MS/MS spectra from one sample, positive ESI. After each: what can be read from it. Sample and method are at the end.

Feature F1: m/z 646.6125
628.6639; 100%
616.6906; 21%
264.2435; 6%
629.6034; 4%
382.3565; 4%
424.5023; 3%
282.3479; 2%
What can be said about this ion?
Reads as inorganic or metal-containing ion. Retention 3631 s.

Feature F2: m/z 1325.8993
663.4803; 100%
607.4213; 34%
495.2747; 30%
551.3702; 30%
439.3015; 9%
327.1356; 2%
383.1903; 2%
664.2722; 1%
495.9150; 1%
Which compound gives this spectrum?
Tentative composition C84H127O8P2+. Another ion of the same compound would help confirm this. Some main peaks are unassigned, so the spectrum may be mixed. Retention 3528 s.

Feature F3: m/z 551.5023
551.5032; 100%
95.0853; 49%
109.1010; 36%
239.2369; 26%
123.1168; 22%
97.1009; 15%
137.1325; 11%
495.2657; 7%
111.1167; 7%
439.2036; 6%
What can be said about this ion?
Composition C35H67O4+; not identified further. Retention 3662 s.
Annotated peaks: 551.5032: precursor; 239.2369: C16H31O+; 137.1325: C10H17+; 123.1168: C9H15+; 111.1167: C8H15+; 109.1010: C8H13+; 97.1009: C7H13+; 95.0853: C7H11+

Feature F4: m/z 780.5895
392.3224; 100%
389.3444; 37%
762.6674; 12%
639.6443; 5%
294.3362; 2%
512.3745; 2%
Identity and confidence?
Composition C45H83NO7P+; not identified further. This scan alone may not settle the call. Retention 3632 s.

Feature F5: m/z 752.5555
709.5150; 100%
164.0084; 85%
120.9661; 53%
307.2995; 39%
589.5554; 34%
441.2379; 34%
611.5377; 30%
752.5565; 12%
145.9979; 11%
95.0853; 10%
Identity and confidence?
A weak lead: PE O-36:2, C41H80NO7P, [M+Na]+. Another ion of the same compound would help confirm this. Retention 3651 s.
Annotated peaks: 752.5565: precursor; 709.5150: C39H75NaO7P+; 611.5377: C39H72NaO3+; 589.5554: C39H73O3+; 441.2379: C21H39NaO6P+; 307.2995: C21H39O+; 164.0084: C2H8NNaO4P+; 145.9979: C2H6NNaO3P+; 95.0853: C7H11+

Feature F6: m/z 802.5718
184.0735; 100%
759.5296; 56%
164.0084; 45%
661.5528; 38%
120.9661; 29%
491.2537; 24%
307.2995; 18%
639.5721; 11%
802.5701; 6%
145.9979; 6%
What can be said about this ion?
Tentative composition C45H82NNaO7P+. Likely class: Glycerophospholipids. Retention 3620 s.
Annotated peaks: 802.5701: precursor; 759.5296: C43H77NaO7P+; 639.5721: C43H75O3+; 491.2537: C25H41NaO6P+; 307.2995: C21H39O+; 164.0084: C2H8NNaO4P+; 145.9979: C2H6NNaO3P+

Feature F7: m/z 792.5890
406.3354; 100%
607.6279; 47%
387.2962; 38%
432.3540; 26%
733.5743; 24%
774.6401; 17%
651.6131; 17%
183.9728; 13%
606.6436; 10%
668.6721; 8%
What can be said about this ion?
Tentative composition C46H83NO7P+. Retention 3609 s.

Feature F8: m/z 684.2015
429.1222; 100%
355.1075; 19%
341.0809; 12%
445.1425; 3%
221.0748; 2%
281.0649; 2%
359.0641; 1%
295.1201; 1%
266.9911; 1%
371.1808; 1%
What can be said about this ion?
Reads as siloxane background ion. This scan alone may not settle the call. Retention 3672 s.

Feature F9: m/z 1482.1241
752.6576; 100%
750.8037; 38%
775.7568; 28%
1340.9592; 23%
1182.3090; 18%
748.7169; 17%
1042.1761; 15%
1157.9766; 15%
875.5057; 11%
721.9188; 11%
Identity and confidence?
Tentative composition C82H160N2NaO14P2+. Another ion of the same compound would help confirm this. Some main peaks are unassigned, so the spectrum may be mixed. Retention 3657 s.

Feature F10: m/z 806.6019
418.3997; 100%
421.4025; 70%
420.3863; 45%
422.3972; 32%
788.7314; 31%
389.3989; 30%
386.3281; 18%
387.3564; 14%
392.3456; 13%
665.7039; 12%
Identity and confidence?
Tentative composition C47H85NO7P+. This scan alone may not settle the call. Retention 3635 s.

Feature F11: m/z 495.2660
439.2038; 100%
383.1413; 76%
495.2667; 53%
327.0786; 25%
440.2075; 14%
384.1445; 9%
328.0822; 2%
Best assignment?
[M+H]+ of C30H39O4P; best candidate, uncertain: tris(4-tert-butylphenyl) phosphate, CC(C)(C)c1ccc(OP(=O)(Oc2ccc(C(C)(C)C)cc2)Oc2ccc(C(C)(C)C)cc2)cc1. Retention 3529 s.
Annotated peaks: 495.2667: precursor; 439.2038: C26H32O4P+; 383.1413: C22H24O4P+; 327.0786: C18H16O4P+
Candidates for C30H39O4P [M+H]+, with the chance of each: 54% tris(4-tert-butylphenyl) phosphate, CC(C)(C)c1ccc(OP(=O)(Oc2ccc(C(C)(C)C)cc2)Oc2ccc(C(C)(C)C)cc2)cc1; 9% Tris(tert-butylphenyl) phosphate, CC(C)(C)c1ccccc1OP(=O)(Oc1ccccc1C(C)(C)C)Oc1ccccc1C(C)(C)C; 6% tris[4-(2-methylpropyl)phenyl] phosphate, CC(C)Cc1ccc(OP(=O)(Oc2ccc(CC(C)C)cc2)Oc2ccc(CC(C)C)cc2)cc1; 31% not listed

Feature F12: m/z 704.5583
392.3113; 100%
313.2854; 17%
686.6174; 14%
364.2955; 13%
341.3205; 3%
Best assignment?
Composition C39H79NO7P+; not identified further. This scan alone may not settle the call. Retention 3632 s.

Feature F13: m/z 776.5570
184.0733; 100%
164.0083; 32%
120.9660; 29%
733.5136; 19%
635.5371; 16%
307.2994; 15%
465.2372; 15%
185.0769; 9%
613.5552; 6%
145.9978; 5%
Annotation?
Tentative composition C43H80NNaO7P+. Retention 3571 s.
Annotated peaks: 733.5136: C41H75NaO7P+; 613.5552: C41H73O3+; 465.2372: C23H39NaO6P+; 307.2994: C21H39O+; 164.0083: C2H8NNaO4P+; 145.9978: C2H6NNaO3P+

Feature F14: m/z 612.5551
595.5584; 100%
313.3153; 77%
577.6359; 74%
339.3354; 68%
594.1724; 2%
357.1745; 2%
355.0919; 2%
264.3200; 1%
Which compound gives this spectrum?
Composition C37H74NO5+; not identified further. This scan alone may not settle the call. Retention 3673 s.

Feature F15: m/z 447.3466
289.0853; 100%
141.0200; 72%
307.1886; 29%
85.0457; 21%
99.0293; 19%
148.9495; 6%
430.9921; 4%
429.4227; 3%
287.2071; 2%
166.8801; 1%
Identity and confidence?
Tentative composition C28H47O4+. Some main peaks are unassigned, so the spectrum may be mixed. Retention 3541 s.

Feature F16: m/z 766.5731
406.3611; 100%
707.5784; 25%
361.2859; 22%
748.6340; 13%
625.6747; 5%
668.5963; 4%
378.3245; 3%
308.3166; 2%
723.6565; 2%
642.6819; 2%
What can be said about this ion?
Tentative composition C44H81NO7P+. Retention 3598 s.

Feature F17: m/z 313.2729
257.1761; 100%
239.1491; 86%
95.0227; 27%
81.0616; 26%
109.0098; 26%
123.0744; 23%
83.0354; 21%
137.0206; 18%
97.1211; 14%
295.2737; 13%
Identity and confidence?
Tentative composition C19H37O3+. This scan alone may not settle the call. Retention 3664 s.

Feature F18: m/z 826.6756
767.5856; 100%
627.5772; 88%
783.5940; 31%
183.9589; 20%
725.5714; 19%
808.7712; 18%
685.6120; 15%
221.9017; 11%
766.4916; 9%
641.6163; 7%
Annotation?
Tentative composition C48H92NO9+. This scan alone may not settle the call. Retention 3620 s.

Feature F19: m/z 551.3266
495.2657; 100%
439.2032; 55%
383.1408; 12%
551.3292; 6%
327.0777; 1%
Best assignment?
Ion C34H48O4P+, likely [M+H]+ of C34H47O4P; structure open. Retention 3525 s.
Annotated peaks: 551.3292: precursor; 495.2657: C30H40O4P+; 439.2032: C26H32O4P+; 383.1408: C22H24O4P+
Candidates for C34H47O4P [M+H]+, with the chance of each: 28% bis(2,4-ditert-butylphenyl) phenyl phosphate, CC(C)(C)c1ccc(OP(=O)(Oc2ccccc2)Oc2ccc(C(C)(C)C)cc2C(C)(C)C)c(C(C)(C)C)c1; 3% CC(C)(C)c1ccc(OP(=O)(Oc2ccc(C(C)(C)C)cc2)Oc2ccc(C(C)(C)C)cc2C(C)(C)C)cc1 (in silico); 69% not listed

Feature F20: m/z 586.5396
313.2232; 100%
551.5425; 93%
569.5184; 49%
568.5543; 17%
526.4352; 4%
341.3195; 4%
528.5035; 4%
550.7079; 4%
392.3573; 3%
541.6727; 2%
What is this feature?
Composition C35H72NO5+; not identified further. This scan alone may not settle the call. Retention 3661 s.

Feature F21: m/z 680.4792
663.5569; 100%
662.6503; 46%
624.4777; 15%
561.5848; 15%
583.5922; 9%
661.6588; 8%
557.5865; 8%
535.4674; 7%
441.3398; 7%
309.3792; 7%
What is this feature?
Tentative composition C42H67NO4P+. Another ion of the same compound would help confirm this. Some main peaks are unassigned, so the spectrum may be mixed. Retention 3520 s.

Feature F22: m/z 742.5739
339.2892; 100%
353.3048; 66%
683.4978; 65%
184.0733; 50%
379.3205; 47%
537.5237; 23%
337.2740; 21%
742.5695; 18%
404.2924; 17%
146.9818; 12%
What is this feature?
Tentative composition C42H81NO7P+. Retention 3581 s.
Annotated peaks: 742.5695: precursor; 683.4978: C39H72O7P+; 537.5237: C35H69O3+; 404.2924: C21H43NO4P+; 379.3205: C24H43O3+; 353.3048: C22H41O3+; 339.2892: C21H39O3+; 337.2740: C21H37O3+; 184.0733: C5H15NO4P+

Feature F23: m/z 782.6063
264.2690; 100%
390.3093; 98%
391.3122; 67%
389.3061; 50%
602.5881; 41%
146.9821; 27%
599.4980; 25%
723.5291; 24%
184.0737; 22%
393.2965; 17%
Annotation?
A weak lead: PE 40:2, C45H86NO8P, [M+H-H2O]+. This scan alone may not settle the call. Retention 3616 s.
Annotated peaks: 723.5291: C42H76O7P+; 602.5881: C40H76NO2+; 389.3061: C25H41O3+; 264.2690: C18H34N+; 184.0737: C5H15NO4P+

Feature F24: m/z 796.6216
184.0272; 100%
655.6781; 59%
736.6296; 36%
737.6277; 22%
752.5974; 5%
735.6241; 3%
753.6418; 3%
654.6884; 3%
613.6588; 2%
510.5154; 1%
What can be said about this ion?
Tentative composition C46H87NO7P+. This scan alone may not settle the call. Retention 3543 s.

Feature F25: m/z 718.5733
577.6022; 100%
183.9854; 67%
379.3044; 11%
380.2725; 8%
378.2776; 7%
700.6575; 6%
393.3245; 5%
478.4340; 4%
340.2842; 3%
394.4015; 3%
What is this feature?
Tentative composition C40H81NO7P+. This scan alone may not settle the call. Retention 3583 s.

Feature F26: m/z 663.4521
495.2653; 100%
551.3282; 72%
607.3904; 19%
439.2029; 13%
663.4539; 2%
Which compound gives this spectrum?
[M+H]+ of C42H63O4P; probably Tris(2,4-di-tert-butylphenyl)phosphate, CC(C)(C)c1ccc(OP(=O)(Oc2ccc(C(C)(C)C)cc2C(C)(C)C)Oc2ccc(C(C)(C)C)cc2C(C)(C)C)c(C(C)(C)C)c1 or a near isomer. Retention 3578 s.
Annotated peaks: 663.4539: precursor; 607.3904: C38H56O4P+; 551.3282: C34H48O4P+; 495.2653: C30H40O4P+; 439.2029: C26H32O4P+
Candidates for C42H63O4P [M+H]+, with the chance of each: 40% Tris(2,4-di-tert-butylphenyl)phosphate, CC(C)(C)c1ccc(OP(=O)(Oc2ccc(C(C)(C)C)cc2C(C)(C)C)Oc2ccc(C(C)(C)C)cc2C(C)(C)C)c(C(C)(C)C)c1; 4% tris(3,5-ditert-butylphenyl) phosphate, CC(C)(C)c1cc(OP(=O)(Oc2cc(C(C)(C)C)cc(C(C)(C)C)c2)Oc2cc(C(C)(C)C)cc(C(C)(C)C)c2)cc(C(C)(C)C)c1; 56% not listed

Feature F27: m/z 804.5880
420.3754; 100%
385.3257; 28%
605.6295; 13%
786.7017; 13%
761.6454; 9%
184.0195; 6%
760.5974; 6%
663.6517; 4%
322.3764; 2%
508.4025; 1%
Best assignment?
Composition C47H83NO7P+; not identified further. This scan alone may not settle the call. Retention 3645 s.
Annotated peaks: 760.5974: C46H83NO5P+

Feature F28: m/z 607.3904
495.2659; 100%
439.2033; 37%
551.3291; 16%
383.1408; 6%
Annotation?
Ion C38H56O4P+, likely [M+H]+ of C38H55O4P; structure open. Retention 3522 s.
Annotated peaks: 551.3291: C34H48O4P+; 495.2659: C30H40O4P+; 439.2033: C26H32O4P+; 383.1408: C22H24O4P+
Candidates for C38H55O4P [M+H]+, with the chance of each: 16% CC(C)(C)c1ccc(OP(=O)(Oc2ccc(C(C)(C)C)cc2C(C)(C)C)Oc2ccc(C(C)(C)C)cc2C(C)(C)C)cc1 (in silico); 4% (2-tert-butylphenyl) bis(2,4-ditert-butylphenyl) phosphate, CC(C)(C)c1ccc(OP(=O)(Oc2ccccc2C(C)(C)C)Oc2ccc(C(C)(C)C)cc2C(C)(C)C)c(C(C)(C)C)c1; 80% not listed

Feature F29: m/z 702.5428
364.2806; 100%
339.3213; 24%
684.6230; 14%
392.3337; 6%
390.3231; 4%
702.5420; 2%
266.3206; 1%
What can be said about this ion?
Tentative composition C39H77NO7P+. This scan alone may not settle the call. Retention 3551 s.

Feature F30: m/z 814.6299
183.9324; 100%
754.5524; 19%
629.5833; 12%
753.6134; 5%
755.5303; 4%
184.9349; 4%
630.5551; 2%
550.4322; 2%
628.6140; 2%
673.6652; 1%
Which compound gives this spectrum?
Tentative composition C46H89NO8P+. This scan alone may not settle the call. Some main peaks are unassigned, so the spectrum may be mixed. Retention 3534 s.

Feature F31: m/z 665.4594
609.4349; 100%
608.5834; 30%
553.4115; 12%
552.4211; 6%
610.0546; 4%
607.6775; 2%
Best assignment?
Tentative composition C42H64O4P+. What was isolated is the M+2 isotope of that ion. Retention 3522 s.

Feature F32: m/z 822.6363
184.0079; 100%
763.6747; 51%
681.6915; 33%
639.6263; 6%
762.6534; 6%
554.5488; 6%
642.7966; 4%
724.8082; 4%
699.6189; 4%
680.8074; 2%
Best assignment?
Tentative composition C48H89NO7P+. This scan alone may not settle the call. Retention 3671 s.
Annotated peaks: 639.6263: C41H83O4+; 554.5488: C35H72NO3+

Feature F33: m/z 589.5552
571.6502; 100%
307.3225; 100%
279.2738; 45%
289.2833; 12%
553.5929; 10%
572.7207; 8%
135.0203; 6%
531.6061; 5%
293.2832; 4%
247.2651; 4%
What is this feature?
Composition C39H73O3+; not identified further. This scan alone may not settle the call. Some main peaks are unassigned, so the spectrum may be mixed. Retention 3637 s.

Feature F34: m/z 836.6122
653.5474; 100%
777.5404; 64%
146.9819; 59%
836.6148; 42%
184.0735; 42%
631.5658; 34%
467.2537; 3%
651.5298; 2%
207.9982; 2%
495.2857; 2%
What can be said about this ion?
Ion C46H88NNaO8P+, likely [M+Na]+ of C46H88NO8P; structure open. Likely class: Glycerophospholipids. This scan alone may not settle the call. Retention 3553 s.
Annotated peaks: 836.6148: precursor; 777.5404: C43H79NaO8P+; 631.5658: C41H75O4+; 146.9819: C2H5NaO4P+

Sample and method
Species: Homo sapiens
Instrument: LTQ Orbitrap Velos
Treatment: MERS-CoV delta35 mutant infection
Method: lipidomics, positive mode
Time: 0 hours
Material: Calu-3 2B4 cells
Data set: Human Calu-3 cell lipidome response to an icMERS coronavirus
